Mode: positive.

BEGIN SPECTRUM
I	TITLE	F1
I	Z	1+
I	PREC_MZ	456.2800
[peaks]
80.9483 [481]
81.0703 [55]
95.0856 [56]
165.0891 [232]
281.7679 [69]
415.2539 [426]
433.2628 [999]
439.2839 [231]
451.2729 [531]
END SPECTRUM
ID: By mass alone: 95.0856 C7H11+, 81.0703 C6H9+. Eluted at 6.7 min.

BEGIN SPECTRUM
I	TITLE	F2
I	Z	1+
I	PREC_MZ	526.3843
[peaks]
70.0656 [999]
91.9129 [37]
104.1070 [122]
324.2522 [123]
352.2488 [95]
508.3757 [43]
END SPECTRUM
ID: By mass alone: 104.1070 C5H14NO+, 70.0656 C4H8N+. Commonly read as 70.0656 (proline immonium), though other structures fit. Candidate ion formulas, none certain: C28H52N3O6+, score 0.31. Eluted at 5.4 min.

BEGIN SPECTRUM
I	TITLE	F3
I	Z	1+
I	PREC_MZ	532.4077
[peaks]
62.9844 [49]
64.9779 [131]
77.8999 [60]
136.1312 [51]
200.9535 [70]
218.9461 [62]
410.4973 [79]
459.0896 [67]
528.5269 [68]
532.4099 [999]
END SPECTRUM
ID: Tentative composition C29H55N3NaO4+. This ion alone may not settle the call. Eluted at 7.7 min.

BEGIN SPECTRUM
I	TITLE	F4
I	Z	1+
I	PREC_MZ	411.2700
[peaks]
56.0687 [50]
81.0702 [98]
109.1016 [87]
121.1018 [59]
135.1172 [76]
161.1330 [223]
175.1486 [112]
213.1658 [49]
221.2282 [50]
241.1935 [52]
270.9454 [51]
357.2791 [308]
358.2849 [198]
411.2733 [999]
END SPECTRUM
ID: By mass alone: 161.1330 C12H17+, 135.1172 C10H15+, 121.1018 C9H13+, 109.1016 C8H13+, 81.0702 C6H9+. Eluted at 5.3 min.

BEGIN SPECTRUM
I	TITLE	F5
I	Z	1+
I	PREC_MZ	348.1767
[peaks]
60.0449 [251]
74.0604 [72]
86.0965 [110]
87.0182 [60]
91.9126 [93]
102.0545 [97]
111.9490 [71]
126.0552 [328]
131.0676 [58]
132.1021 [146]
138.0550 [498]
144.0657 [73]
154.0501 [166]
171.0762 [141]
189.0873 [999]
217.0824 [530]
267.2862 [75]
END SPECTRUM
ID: Tentatively Ser-Glu-Ile, CCC(C)C(NC(=O)C(CCC(=O)O)NC(=O)C(N)CO)C(=O)O or a related isomer (C14H25N3O7, [M+H]+). Eluted at 0.8 min.
Fragment ions: 217.0824 C8H13N2O5+ (loss of C6H13NO2); 189.0873 C7H13N2O4+ (loss of C7H13NO3); 171.0762 C7H11N2O3+ (loss of C7H15NO4); 154.0501 C7H8NO3+ (loss of C7H18N2O4); 144.0657 C6H10NO3+; 138.0550 C7H8NO2+; 132.1021 C6H14NO2+; 126.0552 C6H8NO2+; 102.0545 C4H8NO2+; 87.0182 C2H3N2O2+; 86.0965 C5H12N+; 74.0604 C3H8NO+; 60.0449 C2H6NO+
Possible structures for C14H25N3O7 [M+H]+ (probability): Ser-Glu-Leu, CC(C)CC(NC(=O)C(CCC(=O)O)NC(=O)C(N)CO)C(=O)O: 24%; Ser-Glu-Ile, CCC(C)C(NC(=O)C(CCC(=O)O)NC(=O)C(N)CO)C(=O)O: 7%; other: 69%

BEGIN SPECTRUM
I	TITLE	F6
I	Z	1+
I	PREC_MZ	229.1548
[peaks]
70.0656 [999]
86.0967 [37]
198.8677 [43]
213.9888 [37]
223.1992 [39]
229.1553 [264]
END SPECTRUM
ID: C11H21N2O3+; most likely C11H20N2O3 as [M+H]+. No structure assigned. Eluted at 2.5 min.
Fragment ions: 229.1553 precursor; 70.0656 C4H8N+ (loss of C7H13NO3)
Possible structures for C11H20N2O3 [M+H]+ (probability): Pro-ile, CCC(C)C(NC(=O)C1CCCN1)C(=O)O: 32%; other: 68%

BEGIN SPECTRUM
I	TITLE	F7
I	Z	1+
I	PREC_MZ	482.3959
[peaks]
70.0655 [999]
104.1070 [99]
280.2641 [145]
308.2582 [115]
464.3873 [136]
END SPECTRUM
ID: Mass differences fit H2O to 464.3873. Candidate ion formulas, none certain: C27H52N3O4+, score 0.84. The first would be C27H51N3O4 as [M+H]+. Assuming C27H52N3O4+: fragments: 464.3873 C27H50N3O3+, 308.2582 C19H34NO2+, 280.2641 C18H34NO+, 104.1070 C5H14NO+, 70.0655 C4H8N+. Eluted at 7.1 min.

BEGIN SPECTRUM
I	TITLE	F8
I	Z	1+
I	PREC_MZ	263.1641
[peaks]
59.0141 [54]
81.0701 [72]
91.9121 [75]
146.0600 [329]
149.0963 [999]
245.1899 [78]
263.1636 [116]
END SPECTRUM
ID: Composition C16H23O3+; not identified further. A better scan would help confirm this. Eluted at 5.0 min.
Fragment ions: 263.1636 precursor; 149.0963 C10H13O+ (loss of C6H10O2); 81.0701 C6H9+ (loss of C10H14O3)

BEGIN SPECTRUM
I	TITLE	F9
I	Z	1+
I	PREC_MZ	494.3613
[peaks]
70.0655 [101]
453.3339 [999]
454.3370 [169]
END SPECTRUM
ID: Tentative composition C25H53NO6P+. A better scan would help confirm this. Eluted at 7.8 min.
Fragment ions: 453.3339 C23H50O6P+ (loss of C2H3N); 70.0655 C4H8N+

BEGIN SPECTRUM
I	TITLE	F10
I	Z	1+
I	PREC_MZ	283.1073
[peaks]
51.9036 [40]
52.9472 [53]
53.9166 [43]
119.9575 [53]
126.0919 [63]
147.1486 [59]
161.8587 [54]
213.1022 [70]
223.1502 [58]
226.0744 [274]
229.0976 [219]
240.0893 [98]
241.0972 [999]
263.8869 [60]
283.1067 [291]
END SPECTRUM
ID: Tentative composition C16H15N2O3+. This ion alone may not settle the call. Eluted at 3.6 min.
Fragment ions: 283.1067 precursor; 241.0972 C14H13N2O2+ (loss of C2H2O); 229.0976 C13H13N2O2+ (loss of C3H2O); 226.0744 C13H10N2O2+•; 213.1022 C13H13N2O+ (loss of C3H2O2)

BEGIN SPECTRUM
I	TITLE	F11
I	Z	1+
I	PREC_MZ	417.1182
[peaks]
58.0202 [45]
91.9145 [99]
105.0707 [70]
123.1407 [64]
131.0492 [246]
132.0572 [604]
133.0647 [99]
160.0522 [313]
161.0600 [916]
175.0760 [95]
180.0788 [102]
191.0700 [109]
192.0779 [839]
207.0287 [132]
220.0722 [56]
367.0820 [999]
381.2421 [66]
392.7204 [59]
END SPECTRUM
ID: Tentatively Cleomiscosin C, COc1cc(C2Oc3c(OC)cc4ccc(=O)oc4c3OC2CO)cc(OC)c1O or a related isomer (C21H20O9, [M+H]+). Class: Coumarinolignans. Eluted at 3.9 min.
Fragment ions: 367.0820 C20H15O7+ (loss of CH6O2); 207.0287 C10H7O5+; 192.0779 C11H12O3+•; 191.0700 C11H11O3+; 180.0788 C10H12O3+•; 175.0760 C11H11O2+; 161.0600 C10H9O2+; 160.0522 C10H8O2+•; 133.0647 C9H9O+; 132.0572 C9H8O+•; 131.0492 C9H7O+; 105.0707 C8H9+
Possible structures for C21H20O9 [M+H]+ (probability): Cleomiscosin C, COc1cc(C2Oc3c(OC)cc4ccc(=O)oc4c3OC2CO)cc(OC)c1O: 43%; Clemiscosin D, COc1cc(C2Oc3c(c(OC)cc4ccc(=O)oc34)OC2CO)cc(OC)c1O: 20%; COc1cc2ccc(=O)oc2c2c1OC(CO)C(c1ccc(O)c(OC)c1OC)O2: 3%; other: 34%

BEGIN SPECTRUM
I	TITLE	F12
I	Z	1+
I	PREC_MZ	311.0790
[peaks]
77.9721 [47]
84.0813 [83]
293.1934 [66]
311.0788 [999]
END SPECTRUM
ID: Tentative composition C15H16KN2O3+. This ion alone may not settle the call. Eluted at 2.5 min.

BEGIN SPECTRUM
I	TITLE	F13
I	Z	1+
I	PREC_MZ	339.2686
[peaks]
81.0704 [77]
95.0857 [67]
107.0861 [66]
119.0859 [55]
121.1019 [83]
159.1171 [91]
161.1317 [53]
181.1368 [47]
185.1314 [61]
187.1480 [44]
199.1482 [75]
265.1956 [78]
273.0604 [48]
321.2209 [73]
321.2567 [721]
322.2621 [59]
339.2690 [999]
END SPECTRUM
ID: Tentative composition C24H35O+. Eluted at 6.0 min.

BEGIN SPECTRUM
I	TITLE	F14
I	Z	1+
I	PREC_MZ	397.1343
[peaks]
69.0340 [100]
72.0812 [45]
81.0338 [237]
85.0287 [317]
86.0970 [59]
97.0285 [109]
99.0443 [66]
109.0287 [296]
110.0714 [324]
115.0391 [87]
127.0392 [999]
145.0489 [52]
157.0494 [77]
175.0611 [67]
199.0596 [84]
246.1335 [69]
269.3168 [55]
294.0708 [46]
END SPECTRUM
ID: Tentative composition C15H25O12+. Eluted at 0.4 min.
Fragment ions: 199.0596 C9H11O5+ (loss of C6H14O7); 175.0611 C7H11O5+; 157.0494 C7H9O4+; 145.0489 C6H9O4+; 127.0392 C6H7O3+; 115.0391 C5H7O3+; 109.0287 C6H5O2+; 99.0443 C5H7O2+; 97.0285 C5H5O2+; 85.0287 C4H5O2+; 81.0338 C5H5O+; 69.0340 C4H5O+

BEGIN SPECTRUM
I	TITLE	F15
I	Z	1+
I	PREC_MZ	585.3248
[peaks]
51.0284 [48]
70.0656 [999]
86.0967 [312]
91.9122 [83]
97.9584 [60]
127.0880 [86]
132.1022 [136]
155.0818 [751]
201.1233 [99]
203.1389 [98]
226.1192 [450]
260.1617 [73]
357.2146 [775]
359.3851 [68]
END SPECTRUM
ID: C26H45N6O9+; most likely C26H44N6O9 as [M+H]+. No structure assigned. Eluted at 3.0 min.
Fragment ions: 357.2146 C16H29N4O5+; 260.1617 C11H22N3O4+; 226.1192 C10H16N3O3+; 203.1389 C9H19N2O3+; 201.1233 C9H17N2O3+; 155.0818 C7H11N2O2+; 132.1022 C6H14NO2+; 86.0967 C5H12N+; 70.0656 C4H8N+

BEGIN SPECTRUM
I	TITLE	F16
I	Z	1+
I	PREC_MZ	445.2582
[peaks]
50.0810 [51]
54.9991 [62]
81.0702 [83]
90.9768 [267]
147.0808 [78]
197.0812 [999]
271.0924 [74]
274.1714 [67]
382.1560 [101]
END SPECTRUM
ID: Tentative composition C26H37O6+. Eluted at 7.0 min.
Fragment ions: 197.0812 C10H13O4+; 147.0808 C10H11O+; 81.0702 C6H9+
Possible structures for C26H36O6 [M+H]+ (probability): CCCc1c(OCCCCCCCCCCc2cccc(O)c2O)ccc(C(=O)O)c1O: 9%; Prednival, CCCCC(=O)OC1(C(=O)CO)CCC2C3CCC4=CC(=O)C=CC4(C)C3C(O)CC21C: 4%; CCCCC(CCCCCOc1ccc(C(=O)O)c(O)c1CCC)c1cccc(O)c1O: 4%; CCCc1c(OCCCCCC(CC)c2cccc(OC)c2OC)ccc(C(=O)O)c1O: 4%; CCCc1c(OCCCCCCc2ccc(C(C)(C)C)c(O)c2O)ccc(C(=O)O)c1O: 3%; other: 76%

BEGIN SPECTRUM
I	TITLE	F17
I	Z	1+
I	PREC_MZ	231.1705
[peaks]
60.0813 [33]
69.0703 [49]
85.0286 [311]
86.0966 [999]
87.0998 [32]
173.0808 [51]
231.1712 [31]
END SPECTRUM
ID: C11H23N2O3+; most likely C11H22N2O3 as [M+H]+. No structure assigned. Eluted at 0.6 min.
Fragment ions: 231.1712 precursor; 86.0966 C5H12N+ (loss of C6H11NO3); 85.0286 C4H5O2+ (loss of C7H18N2O); 69.0703 C5H9+ (loss of C6H14N2O3)
Possible structures for C11H22N2O3 [M+H]+ (probability): H-Ile-Val-OH, CCC(C)C(N)C(=O)NC(C(=O)O)C(C)C: 11%; Leucylvaline, CC(C)CC(N)C(=O)NC(C(=O)O)C(C)C: 5%; other: 84%

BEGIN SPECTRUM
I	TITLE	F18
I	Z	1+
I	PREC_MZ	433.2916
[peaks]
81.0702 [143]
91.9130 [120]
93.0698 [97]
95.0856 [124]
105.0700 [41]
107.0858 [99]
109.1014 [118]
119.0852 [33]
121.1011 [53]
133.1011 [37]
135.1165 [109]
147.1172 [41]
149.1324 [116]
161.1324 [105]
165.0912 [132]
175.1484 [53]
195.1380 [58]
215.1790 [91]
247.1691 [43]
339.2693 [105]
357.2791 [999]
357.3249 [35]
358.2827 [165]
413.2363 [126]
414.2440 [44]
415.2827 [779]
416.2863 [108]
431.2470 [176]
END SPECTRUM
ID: Mass differences fit H2O to 415.2827. By mass alone: 161.1324 C12H17+, 149.1324 C11H17+, 135.1165 C10H15+, 121.1011 C9H13+, 109.1014 C8H13+, 107.0858 C8H11+, 95.0856 C7H11+, 93.0698 C7H9+, 81.0702 C6H9+. Candidate ion formulas, none certain: C24H42NaO5+, score 0.12. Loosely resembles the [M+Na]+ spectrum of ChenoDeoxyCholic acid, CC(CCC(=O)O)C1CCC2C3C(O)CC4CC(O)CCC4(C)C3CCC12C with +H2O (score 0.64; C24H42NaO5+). Eluted at 5.8 min.

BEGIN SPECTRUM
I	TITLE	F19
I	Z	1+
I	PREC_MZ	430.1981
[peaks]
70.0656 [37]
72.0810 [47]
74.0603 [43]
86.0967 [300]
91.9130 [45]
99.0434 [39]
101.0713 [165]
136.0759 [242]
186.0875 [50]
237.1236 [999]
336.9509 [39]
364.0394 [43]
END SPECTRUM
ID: [M+H]+ of C22H27N3O6; probably Thr-Tyr-Phe, CC(O)C(N)C(=O)NC(Cc1ccc(O)cc1)C(=O)NC(Cc1ccccc1)C(=O)O or a near isomer. Eluted at 2.7 min.
Fragment ions: 237.1236 C12H17N2O3+ (loss of C10H11NO3); 186.0875 C7H12N3O3+; 136.0759 C8H10NO+; 101.0713 C4H9N2O+; 86.0967 C5H12N+; 74.0603 C3H8NO+; 72.0810 C4H10N+
Possible structures for C22H27N3O6 [M+H]+ (probability): Thr-Tyr-Phe, CC(O)C(N)C(=O)NC(Cc1ccc(O)cc1)C(=O)NC(Cc1ccccc1)C(=O)O: 71%; other: 29%

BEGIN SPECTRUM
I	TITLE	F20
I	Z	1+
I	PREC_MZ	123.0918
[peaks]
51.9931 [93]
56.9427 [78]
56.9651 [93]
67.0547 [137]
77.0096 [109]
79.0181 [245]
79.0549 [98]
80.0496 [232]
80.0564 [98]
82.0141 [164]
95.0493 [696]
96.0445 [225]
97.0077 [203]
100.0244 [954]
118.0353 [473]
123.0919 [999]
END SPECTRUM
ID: Tentative composition C7H11N2+. A better scan would help confirm this. Eluted at 0.6 min.

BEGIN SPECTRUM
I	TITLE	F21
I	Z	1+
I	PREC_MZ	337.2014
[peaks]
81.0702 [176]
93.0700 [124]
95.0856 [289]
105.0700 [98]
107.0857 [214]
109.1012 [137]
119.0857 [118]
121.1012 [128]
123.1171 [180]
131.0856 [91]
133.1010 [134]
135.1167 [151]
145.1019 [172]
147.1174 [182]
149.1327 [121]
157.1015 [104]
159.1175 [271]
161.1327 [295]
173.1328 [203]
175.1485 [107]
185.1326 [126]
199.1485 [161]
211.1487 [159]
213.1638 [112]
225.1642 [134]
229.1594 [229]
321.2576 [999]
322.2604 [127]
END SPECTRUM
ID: Tentative composition C19H29O5+. Eluted at 5.1 min.
Fragment ions: 229.1594 C16H21O+ (loss of C3H8O4); 225.1642 C17H21+ (loss of C2H8O5); 213.1638 C16H21+ (loss of C3H8O5); 211.1487 C16H19+ (loss of C3H10O5); 199.1485 C15H19+ (loss of C4H10O5); 185.1326 C14H17+ (loss of C5H12O5); 175.1485 C13H19+ (loss of C6H10O5); 173.1328 C13H17+ (loss of C6H12O5); 161.1327 C12H17+ (loss of C7H12O5); 159.1175 C12H15+ (loss of C7H14O5); 157.1015 C12H13+ (loss of C7H16O5); 149.1327 C11H17+ (loss of C8H12O5); 147.1174 C11H15+ (loss of C8H14O5); 145.1019 C11H13+ (loss of C8H16O5); 135.1167 C10H15+; 133.1010 C10H13+; 131.0856 C10H11+; 123.1171 C9H15+; 121.1012 C9H13+; 119.0857 C9H11+; 109.1012 C8H13+; 107.0857 C8H11+; 105.0700 C8H9+; 95.0856 C7H11+; 93.0700 C7H9+; 81.0702 C6H9+

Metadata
Source: Rattus norvegicus
Mass spectrometer: Q Exactive
Preparation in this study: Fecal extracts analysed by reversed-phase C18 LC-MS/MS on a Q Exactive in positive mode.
Material: feces
Setting: chronic disruption of rhythms
Treatment: prebiotic diet
Dataset: ONR Primary - Rat - fecal
Tags: ONR, Stool, metabolomics, sleep, GNPS
Repository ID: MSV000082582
